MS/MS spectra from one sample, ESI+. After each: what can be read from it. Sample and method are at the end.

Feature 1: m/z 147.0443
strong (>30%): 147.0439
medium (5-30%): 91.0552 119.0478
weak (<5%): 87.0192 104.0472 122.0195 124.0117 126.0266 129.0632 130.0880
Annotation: Ion formula probably C9H7O2+. A better scan would help confirm this. Retention 168 s.

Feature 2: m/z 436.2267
strong (>30%): 147.0448 [C9H7O2+] 204.1032 [C12H14NO2+] 292.2021
medium (5-30%): 119.0488 [C8H7O+] 148.0476 205.1058 221.1293 [C12H17N2O2+] 274.1926 [C16H24N3O+] 275.1757 [C16H23N2O2+] 293.2068
Annotation: Composition C25H30N3O4+; not identified further. A better scan would help confirm this. Estimated probability 0.92. Retention 168 s.

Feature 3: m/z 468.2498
strong (>30%): 468.2500 [C26H34N3O5+ precursor]
medium (5-30%): 145.0284 [C9H5O2+] 147.0451 [C9H7O2+] 177.0551 [C10H9O3+] 204.1023 [C12H14NO2+] 234.1124 [C13H16NO3+] 292.2015 [C16H26N3O2+] 322.2145
weak (<5%): 304.2034 [C17H26N3O2+] 305.1860 [C17H25N2O3+]
Annotation: [M+H]+ of C26H33N3O5; a weak lead is COc1cc(C=CC(=O)NCCCCN(CCCN)C(=O)C=Cc2ccc(O)cc2)ccc1O or something close to it. Estimated probability 0.53. Retention 171 s.
Candidates for C26H33N3O5 [M+H]+, with the chance of each: 12% COc1cc(C=CC(=O)NCCCCN(CCCN)C(=O)C=Cc2ccc(O)cc2)ccc1O | 11% COc1cc(C=CC(=O)NCCCCNCCCNC(=O)C=Cc2ccc(O)cc2)ccc1O | 10% COc1cc(C=CC(=O)N(CCCCN)CCCNC(=O)C=Cc2ccc(O)cc2)ccc1O | 5% COc1cc(C=CC(=O)NCCCNCCCCNC(=O)C=Cc2ccc(O)cc2)ccc1O | 62% not listed

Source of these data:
Source: Homo sapiens
Instrument: impact
Method: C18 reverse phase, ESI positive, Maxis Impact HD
Extract: ethanol-water (9:1)
Clinical group: healthy
Time: day 0
Material: feces
Project: Malawi Legume Study
Tags: Stool, metabolomics
